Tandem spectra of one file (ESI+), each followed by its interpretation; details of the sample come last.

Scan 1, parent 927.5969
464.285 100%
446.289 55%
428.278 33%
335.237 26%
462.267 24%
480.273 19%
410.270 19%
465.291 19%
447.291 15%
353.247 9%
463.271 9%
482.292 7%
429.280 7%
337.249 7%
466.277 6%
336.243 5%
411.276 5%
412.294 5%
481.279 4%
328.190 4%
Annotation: Tentative composition C52H83N2O12+. This ion alone may not settle the call. Estimated probability 0.78. Elutes at 4.3 min.
Peak assignments: 480.273 C29H38NO5+ | 464.285 C22H42NO9+ | 446.289 C26H40NO5+ | 428.278 C26H38NO4+ | 410.270 C26H36NO3+ | 353.247 C24H33O2+ | 335.237 C24H31O+ | 328.190 C20H26NO3+

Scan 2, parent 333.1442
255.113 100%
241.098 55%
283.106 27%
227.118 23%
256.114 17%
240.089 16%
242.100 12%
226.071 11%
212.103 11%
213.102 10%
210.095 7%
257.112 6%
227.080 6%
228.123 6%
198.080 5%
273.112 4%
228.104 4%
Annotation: Likely formula C17H20N2O5 ([M+H]+, ion C17H21N2O5+). Estimated probability 0.82. Elutes at 3.8 min.
Peak assignments: 283.106 C16H15N2O3+ (loss of CH6O2) | 273.112 C16H17O4+ (loss of CH4N2O) | 257.112 C11H17N2O5+ (loss of C6H4) | 255.113 C15H15N2O2+ (loss of C2H6O3) | 241.098 C14H13N2O2+ (loss of C3H8O3) | 227.118 C14H15N2O+ | 227.080 C13H11N2O2+ | 226.071 C10H12NO5+ | 213.102 C13H13N2O+

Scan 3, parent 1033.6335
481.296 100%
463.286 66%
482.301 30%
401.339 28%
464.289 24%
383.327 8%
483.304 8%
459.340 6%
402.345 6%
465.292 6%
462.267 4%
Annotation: Tentative composition C54H97O14S2+. Class: Steroids and steroid derivatives. Estimated probability 0.83. Elutes at 5.4 min.
Peak assignments: 401.339 C27H45O2+ | 383.327 C27H43O+

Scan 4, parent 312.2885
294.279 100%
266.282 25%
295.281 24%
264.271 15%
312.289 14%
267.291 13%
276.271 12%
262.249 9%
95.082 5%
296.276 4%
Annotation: Ion formula C19H38NO2+; adduct and structure open. This scan alone may not settle the call. Estimated probability 0.98. Elutes at 5.3 min.
Peak assignments: 312.289 C19H38NO2+ precursor | 294.279 C19H36NO+ (loss of H2O) | 266.282 C18H36N+ (loss of CH2O2) | 264.271 C18H34N+ (loss of CH4O2)

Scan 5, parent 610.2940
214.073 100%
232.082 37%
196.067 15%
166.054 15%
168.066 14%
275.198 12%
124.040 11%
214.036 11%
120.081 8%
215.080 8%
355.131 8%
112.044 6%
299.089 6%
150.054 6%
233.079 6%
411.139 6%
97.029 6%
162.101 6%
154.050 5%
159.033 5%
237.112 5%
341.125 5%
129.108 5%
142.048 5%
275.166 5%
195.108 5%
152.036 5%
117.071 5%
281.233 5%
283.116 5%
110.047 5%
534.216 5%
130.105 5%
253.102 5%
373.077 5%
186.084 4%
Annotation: Fragments with one fitting formula: 120.081 C8H10N+, 97.029 C5H5O2+. Elutes at 3.6 min.

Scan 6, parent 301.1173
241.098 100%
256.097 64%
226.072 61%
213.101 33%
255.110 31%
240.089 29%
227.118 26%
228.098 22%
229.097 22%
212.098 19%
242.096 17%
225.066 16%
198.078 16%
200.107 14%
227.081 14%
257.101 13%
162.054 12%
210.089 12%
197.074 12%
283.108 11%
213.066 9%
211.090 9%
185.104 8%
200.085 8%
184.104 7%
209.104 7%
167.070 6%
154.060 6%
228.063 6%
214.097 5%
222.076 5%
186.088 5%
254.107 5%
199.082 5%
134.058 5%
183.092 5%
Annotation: Likely formula C16H16N2O4 ([M+H]+, ion C16H17N2O4+). Estimated probability 0.71. Elutes at 3.3 min.
Chance of each structure for C16H16N2O4 [M+H]+: 0.14 C=CC1=C(C)C(=CC2=NC(=O)C(CCC(=O)O)=C2C)NC1=O | 0.04 CCc1cc(=O)n(C)c2c1C(=O)C1=C(NC(O)C=C1C)C2=O | 0.82 other
Peak assignments: 283.108 C16H15N2O3+ (loss of H2O) | 256.097 C15H14NO3+ (loss of CH3NO) | 241.098 C14H13N2O2+ (loss of C2H4O2) | 229.097 C13H13N2O2+ (loss of C3H4O2) | 228.063 C13H10NO3+ (loss of C3H7NO) | 227.118 C14H15N2O+ (loss of C2H2O3) | 227.081 C13H11N2O2+ (loss of C3H6O2) | 225.066 C13H9N2O2+ (loss of C3H8O2) | 222.076 C11H12NO4+ (loss of C5H5N) | 213.101 C13H13N2O+ (loss of C3H4O3) | 213.066 C12H9N2O2+ (loss of C4H8O2) | 210.089 C14H12NO+ (loss of C2H5NO3) | 200.107 C13H14NO+ | 183.092 C12H11N2+ | 167.070 C9H11O3+ | 162.054 C9H8NO2+ | 134.058 C8H8NO+

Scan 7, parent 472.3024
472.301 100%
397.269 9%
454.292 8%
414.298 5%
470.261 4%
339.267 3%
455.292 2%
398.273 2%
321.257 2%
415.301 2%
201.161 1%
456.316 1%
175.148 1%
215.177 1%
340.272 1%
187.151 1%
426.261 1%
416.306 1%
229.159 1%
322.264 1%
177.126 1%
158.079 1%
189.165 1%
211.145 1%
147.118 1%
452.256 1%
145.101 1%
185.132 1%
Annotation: [M+Na]+ of C26H43NO5; best candidate, uncertain: glycodeoxycholic acid, CC(CCC(=O)NCC(=O)O)C1CCC2C3CCC4CC(O)CCC4(C)C3CC(O)C12C. Class: Steroids and steroid derivatives. Estimated probability 0.62. Elutes at 5.1 min.
Chance of each structure for C26H43NO5 [M+Na]+: 0.62 glycodeoxycholic acid, CC(CCC(=O)NCC(=O)O)C1CCC2C3CCC4CC(O)CCC4(C)C3CC(O)C12C | 0.03 CC(CCC(=O)NCC(=O)O)C1CCC2C3C(O)CC4CCCCC4(C)C3CC(O)C12C (in silico) | 0.35 other
Peak assignments: 472.301 C26H43NNaO5+ precursor | 454.292 C26H41NNaO4+ (loss of H2O) | 426.261 C24H37NNaO4+ (loss of C2H6O) | 397.269 C24H38NaO3+ (loss of C2H5NO2) | 229.159 C16H21O+ | 189.165 C14H21+ | 185.132 C14H17+ | 175.148 C13H19+ | 158.079 C5H13NNaO3+ | 147.118 C11H15+ | 145.101 C11H13+

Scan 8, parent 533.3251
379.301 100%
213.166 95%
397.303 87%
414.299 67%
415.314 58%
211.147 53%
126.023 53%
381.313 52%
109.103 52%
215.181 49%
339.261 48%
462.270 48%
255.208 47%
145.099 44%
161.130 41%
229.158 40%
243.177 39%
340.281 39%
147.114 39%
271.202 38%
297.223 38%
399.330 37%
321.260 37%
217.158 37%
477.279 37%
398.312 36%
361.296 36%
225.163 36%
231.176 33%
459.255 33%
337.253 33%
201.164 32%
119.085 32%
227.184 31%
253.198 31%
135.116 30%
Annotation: [M+NH4]+ of C26H45NO7S; best candidate, uncertain: CC(CC(O)C(=O)NCCS(=O)(=O)O)C1CCC2C3C(O)CC4CC(O)CCC4(C)C3CCC12C. This scan alone may not settle the call. Estimated probability 0.51. Elutes at 4.3 min.
Chance of each structure for C26H45NO7S [M+NH4]+: 0.51 CC(CC(O)C(=O)NCCS(=O)(=O)O)C1CCC2C3C(O)CC4CC(O)CCC4(C)C3CCC12C | 0.05 CC(CCC(=O)NCCS(=O)(=O)O)C1CCC2C3CC(O)C4CC(O)CCC4(C)C3CC(O)C12C | 0.03 Taurocholic acid, CC(CCC(=O)NCCS(=O)(=O)O)C1CCC2C3C(O)CC4CC(O)CCC4(C)C3CC(O)C12C | 0.41 other
Peak assignments: 462.270 C26H40NO4S+ (loss of H9NO3) | 459.255 C22H39N2O6S+ (loss of C4H10O) | 415.314 C22H43N2O5+ | 399.330 C24H47O2S+ | 397.303 C22H41N2O4+ | 381.313 C22H41N2O3+ | 361.296 C20H41O5+ | 339.261 C19H35N2O3+ | 297.223 C18H33OS+ | 271.202 C14H27N2O3+ | 253.198 C16H29S+ | 243.177 C14H27OS+ | 229.158 C16H21O+ | 227.184 C14H27S+ | 225.163 C17H21+ | 217.158 C15H21O+ | 213.166 C13H25S+ | 211.147 C16H19+ | 201.164 C15H21+ | 135.116 C10H15+ | 126.023 C2H8NO3S+ | 119.085 C9H11+

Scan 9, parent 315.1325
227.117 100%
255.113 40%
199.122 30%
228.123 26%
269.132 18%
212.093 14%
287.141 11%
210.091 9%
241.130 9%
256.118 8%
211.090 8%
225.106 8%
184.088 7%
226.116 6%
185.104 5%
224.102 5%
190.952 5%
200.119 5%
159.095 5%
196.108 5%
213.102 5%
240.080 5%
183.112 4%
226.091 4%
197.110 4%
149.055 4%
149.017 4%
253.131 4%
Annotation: Likely formula C17H18N2O4 ([M+H]+, ion C17H19N2O4+). Estimated probability 0.89. Elutes at 3.9 min.
Peak assignments: 287.141 C16H19N2O3+ (loss of CO) | 255.113 C15H15N2O2+ (loss of C2H4O2) | 227.117 C14H15N2O+ (loss of C3H4O3) | 213.102 C13H13N2O+ | 210.091 C14H12NO+ | 199.122 C13H15N2+ | 183.112 C9H15N2O2+ | 149.055 C4H9N2O4+

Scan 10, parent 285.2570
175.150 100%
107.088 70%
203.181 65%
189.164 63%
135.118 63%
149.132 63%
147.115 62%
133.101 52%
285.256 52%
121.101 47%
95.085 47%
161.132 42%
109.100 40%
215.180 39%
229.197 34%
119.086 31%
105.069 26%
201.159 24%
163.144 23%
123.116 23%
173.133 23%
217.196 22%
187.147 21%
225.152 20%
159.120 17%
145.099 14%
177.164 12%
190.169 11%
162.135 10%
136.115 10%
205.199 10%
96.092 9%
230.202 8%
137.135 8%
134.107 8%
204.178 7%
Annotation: Ion formula C21H33+; adduct and structure open. Estimated probability 1.00. Elutes at 4.8 min.
Chance of each structure: 0.30 pregnanediol, CC(O)C1CCC2C3CCC4CC(O)CCC4(C)C3CCC12C as [M+H-2H2O]+ | 0.06 C=C1CCC(=CC=C2CCCC3(C)C(C)CCC23)CC1C as [M+H]+ | 0.03 bolasterone m, CC1CC2CC(O)CCC2(C)C2CCC3(C)C(CCC3(C)O)C12 as [M+H-2H2O]+ | 0.61 other
Peak assignments: 285.256 C21H33+ precursor | 217.196 C16H25+ (loss of C5H8) | 215.180 C16H23+ (loss of C5H10) | 189.164 C14H21+ (loss of C7H12) | 187.147 C14H19+ (loss of C7H14) | 177.164 C13H21+ | 173.133 C13H17+ | 161.132 C12H17+ | 149.132 C11H17+ | 147.115 C11H15+ | 135.118 C10H15+ | 133.101 C10H13+ | 123.116 C9H15+ | 121.101 C9H13+ | 119.086 C9H11+ | 109.100 C8H13+ | 105.069 C8H9+ | 95.085 C7H11+

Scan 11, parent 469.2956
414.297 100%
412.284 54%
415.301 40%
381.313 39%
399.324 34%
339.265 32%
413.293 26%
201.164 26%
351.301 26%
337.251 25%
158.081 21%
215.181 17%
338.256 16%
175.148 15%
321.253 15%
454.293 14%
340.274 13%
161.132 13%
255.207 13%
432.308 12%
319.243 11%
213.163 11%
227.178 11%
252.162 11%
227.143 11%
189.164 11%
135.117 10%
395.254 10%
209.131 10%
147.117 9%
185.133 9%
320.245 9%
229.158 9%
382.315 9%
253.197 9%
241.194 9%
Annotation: Fragments with one fitting formula: 161.132 C12H17+, 147.117 C11H15+, 135.117 C10H15+. Elutes at 5.1 min.

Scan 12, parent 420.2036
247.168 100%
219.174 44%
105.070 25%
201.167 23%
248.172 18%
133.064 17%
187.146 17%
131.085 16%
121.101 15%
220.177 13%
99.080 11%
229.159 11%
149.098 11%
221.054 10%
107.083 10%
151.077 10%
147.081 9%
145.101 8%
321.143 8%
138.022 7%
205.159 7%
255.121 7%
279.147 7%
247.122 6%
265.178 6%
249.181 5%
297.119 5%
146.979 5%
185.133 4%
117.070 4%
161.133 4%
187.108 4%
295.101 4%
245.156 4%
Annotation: Fragments with one fitting formula: 121.101 C9H13+, 105.070 C8H9+. Elutes at 3.3 min.

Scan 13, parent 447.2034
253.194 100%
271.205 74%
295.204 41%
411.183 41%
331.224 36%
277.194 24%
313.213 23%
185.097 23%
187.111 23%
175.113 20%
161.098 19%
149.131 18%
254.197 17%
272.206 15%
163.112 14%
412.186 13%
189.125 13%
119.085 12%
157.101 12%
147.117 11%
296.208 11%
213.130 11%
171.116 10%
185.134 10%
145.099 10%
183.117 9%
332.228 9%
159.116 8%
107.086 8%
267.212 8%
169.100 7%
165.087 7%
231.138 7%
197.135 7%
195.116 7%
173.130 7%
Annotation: Likely formula C21H34O8S ([M+H]+, ion C21H35O8S+). Class: Steroids and steroid derivatives. Estimated probability 0.89. Elutes at 3.9 min.
Peak assignments: 411.183 C21H31O6S+ (loss of 2 H2O) | 271.205 C19H27O+ | 253.194 C19H25+ | 231.138 C15H19O2+ | 213.130 C12H21OS+ | 197.135 C12H21S+ | 195.116 C15H15+ | 187.111 C13H15O+ | 185.097 C13H13O+ | 183.117 C14H15+ | 175.113 C12H15O+ | 171.116 C13H15+ | 169.100 C13H13+ | 163.112 C11H15O+ | 161.098 C8H17OS+ | 159.116 C12H15+ | 157.101 C12H13+ | 149.131 C11H17+ | 147.117 C11H15+ | 119.085 C9H11+ | 107.086 C8H11+

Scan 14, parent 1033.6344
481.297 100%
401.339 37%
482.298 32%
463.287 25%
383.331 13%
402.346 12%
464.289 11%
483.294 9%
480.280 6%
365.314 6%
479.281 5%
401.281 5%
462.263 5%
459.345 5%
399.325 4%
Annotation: Tentative composition C54H97O14S2+. Class: Steroids and steroid derivatives. Estimated probability 0.83. Elutes at 5.4 min.
Peak assignments: 459.345 C29H47O4+ | 401.339 C27H45O2+ | 401.281 C29H37O+ | 399.325 C27H43O2+

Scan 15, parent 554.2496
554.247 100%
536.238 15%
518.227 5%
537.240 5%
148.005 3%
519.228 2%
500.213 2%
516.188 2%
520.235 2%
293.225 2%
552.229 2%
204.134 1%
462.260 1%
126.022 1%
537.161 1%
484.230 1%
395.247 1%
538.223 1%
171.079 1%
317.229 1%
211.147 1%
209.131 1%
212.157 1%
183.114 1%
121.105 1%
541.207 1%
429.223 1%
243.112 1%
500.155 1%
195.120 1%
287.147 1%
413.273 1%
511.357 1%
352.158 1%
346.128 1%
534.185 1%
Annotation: Tentative composition C29H36N3O8+. This scan alone may not settle the call. Estimated probability 0.75. Elutes at 4.2 min.
Peak assignments: 554.247 C29H36N3O8+ precursor | 536.238 C29H34N3O7+ (loss of H2O) | 518.227 C29H32N3O6+ (loss of 2 H2O) | 484.230 C27H34NO7+ (loss of C2H2N2O) | 395.247 C28H31N2+ | 346.128 C18H20NO6+ | 287.147 C14H23O6+ | 243.112 C14H15N2O2+ | 211.147 C16H19+ | 209.131 C16H17+ | 204.134 C8H18N3O3+ | 183.114 C9H15N2O2+ | 171.079 C12H11O+

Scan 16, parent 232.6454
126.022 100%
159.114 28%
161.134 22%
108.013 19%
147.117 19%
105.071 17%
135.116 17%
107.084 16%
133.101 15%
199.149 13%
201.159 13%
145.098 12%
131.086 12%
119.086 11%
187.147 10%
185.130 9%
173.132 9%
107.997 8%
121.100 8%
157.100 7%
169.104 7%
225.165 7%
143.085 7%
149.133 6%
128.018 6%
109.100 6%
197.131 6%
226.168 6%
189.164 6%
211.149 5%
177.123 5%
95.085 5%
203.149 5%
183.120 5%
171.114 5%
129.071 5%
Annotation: Unknown. Elutes at 4.4 min.

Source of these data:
Source given for the study: animalia
MS platform: maXis
Preparation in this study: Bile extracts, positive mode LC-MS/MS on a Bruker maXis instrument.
Method: positive mode LC-MS/MS, maXis
Material: bile
Study: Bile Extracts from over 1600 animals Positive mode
Keywords: Bile Acids, Animals, Bile Salts
Repository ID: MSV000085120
